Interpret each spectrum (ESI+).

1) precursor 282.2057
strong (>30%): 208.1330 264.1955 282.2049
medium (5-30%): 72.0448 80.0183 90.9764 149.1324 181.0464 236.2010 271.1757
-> Neutral losses: H2O to 264.1955, CH2O2 to 236.2010. Formula candidates: C16H28NO3+, score 0.95. If right, neutral C16H27NO3, [M+H]+. Assuming C16H28NO3+: fragment formulas: 264.1955 C16H26NO2+, 236.2010 C15H26NO+, 208.1330 C12H18NO2+, 149.1324 C11H17+, 72.0448 C3H6NO+. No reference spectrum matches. RT = 4.8 min

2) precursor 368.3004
strong (>30%): 89.0599 [C4H9O2+ (*CCOCCO)] 133.0854 [C6H13O3+ (*CCOCCOCCO)] 239.1491 [C10H23O6+ (*OCCOCCOCCOCCOCCO)]
medium (5-30%): 65.0471 71.0858 [C5H11+ (*CCCCC)] 177.1115 [C8H17O4+ (*CCOCCOCCOCCO)] 274.2128
-> [M+NH4]+ of C18H38O6, probably 3,6,9,12,15-Pentaoxatricosan-1-ol, CCCCCCCCOCCOCCOCCOCCOCCO. RT = 5.5 min.
Chance of each structure for C18H38O6 [M+NH4]+: 0.71 3,6,9,12,15-Pentaoxatricosan-1-ol, CCCCCCCCOCCOCCOCCOCCOCCO; 0.29 other

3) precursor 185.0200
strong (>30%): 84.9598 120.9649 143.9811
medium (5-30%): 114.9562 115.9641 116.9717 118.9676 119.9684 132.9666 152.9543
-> Likely inorganic or metal-containing ion. RT = 5.9 min

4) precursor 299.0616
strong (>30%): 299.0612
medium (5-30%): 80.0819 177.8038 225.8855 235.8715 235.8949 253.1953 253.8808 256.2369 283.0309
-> Best ion formula, uncertain: C12H16N2O3PS+. This scan alone may not settle the call. RT = 5.9 min

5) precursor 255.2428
strong (>30%): 130.1590 [C8H20N+ (loss of C7H11NO)]
medium (5-30%): 57.0705 [C4H9+ (loss of C11H22N2O)] 122.0998 125.0664 195.1376 255.2426 [precursor]
-> Ion C15H31N2O+, likely [M+H]+ of C15H30N2O; structure open. RT = 6.3 min.
Chance of each structure for C15H30N2O [M+H]+: 0.35 1-cyclohexyl-3-octylurea, CCCCCCCCNC(=O)NC1CCCCC1; 0.10 1-cyclohexyl-3-(2-ethylhexyl)urea, CCCCC(CC)CNC(=O)NC1CCCCC1; 0.08 3-cyclohexyl-1,1-bis(2-methylpropyl)urea, CC(C)CN(CC(C)C)C(=O)NC1CCCCC1; 0.05 1,1-di(butan-2-yl)-3-cyclohexylurea, CCC(C)N(C(=O)NC1CCCCC1)C(C)CC; 0.42 other

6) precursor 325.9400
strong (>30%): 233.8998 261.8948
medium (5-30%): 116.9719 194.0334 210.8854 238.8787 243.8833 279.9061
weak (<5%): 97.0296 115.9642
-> Likely inorganic or metal-containing ion. RT = 6.5 min

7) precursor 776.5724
strong (>30%): 89.0598 [C4H9O2+] 133.0860 [C6H13O3+]
medium (5-30%): 87.0441 [C4H7O2+] 177.1124 [C8H17O4+]
weak (<5%): 131.0702 432.0910
-> Best ion formula, uncertain: C38H82NO14+. Class: Organooxygen compounds. RT = 6.6 min.
Chance of each structure for C38H78O14 [M+NH4]+: 0.42 CCCCCCCCCCCCOCCOCCOCCOCCOCCOCCOCCOCCOCCOCCOCCOCCOCCO; 0.58 other

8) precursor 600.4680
strong (>30%): 89.0598 [C4H9O2+] 133.0862 [C6H13O3+]
medium (5-30%): 91.8927 119.0913 177.1128 [C8H17O4+] 401.4150 [C29H53+ (loss of CH13NO10)] 415.2545 [C18H39O10+ (loss of C12H27N)]
-> [M+NH4]+ of C30H62O10; probably Polidocanol, CCCCCCCCCCCCOCCOCCOCCOCCOCCOCCOCCOCCOCCO or a near isomer. Class: Organooxygen compounds. RT = 6.6 min.
Chance of each structure for C30H62O10 [M+NH4]+: 0.86 Polidocanol, CCCCCCCCCCCCOCCOCCOCCOCCOCCOCCOCCOCCOCCO; 0.14 other

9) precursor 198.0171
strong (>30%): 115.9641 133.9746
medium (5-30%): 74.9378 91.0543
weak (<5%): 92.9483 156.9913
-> Likely inorganic or metal-containing ion. RT = 7.9 min

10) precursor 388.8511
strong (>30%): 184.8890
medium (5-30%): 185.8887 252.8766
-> Likely inorganic or metal-containing ion. RT = 8.7 min

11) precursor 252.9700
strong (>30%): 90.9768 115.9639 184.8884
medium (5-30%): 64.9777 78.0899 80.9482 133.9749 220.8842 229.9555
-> Likely inorganic or metal-containing ion. RT = 11.9 min

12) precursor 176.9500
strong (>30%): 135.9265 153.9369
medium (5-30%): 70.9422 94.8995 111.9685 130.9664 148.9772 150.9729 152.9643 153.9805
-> Likely inorganic or metal-containing ion. RT = 11.9 min

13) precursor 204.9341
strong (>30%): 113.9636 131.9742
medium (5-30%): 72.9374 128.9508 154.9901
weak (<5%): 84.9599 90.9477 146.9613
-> Likely inorganic or metal-containing ion. RT = 12.1 min

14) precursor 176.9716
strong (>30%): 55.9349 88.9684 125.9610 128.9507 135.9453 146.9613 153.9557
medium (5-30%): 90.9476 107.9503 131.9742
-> Likely inorganic or metal-containing ion. RT = 12.4 min

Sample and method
Acquired on: Q Exactive
Run details: run type: blank
Data set: ONR Primary - Rat - fecal
MassIVE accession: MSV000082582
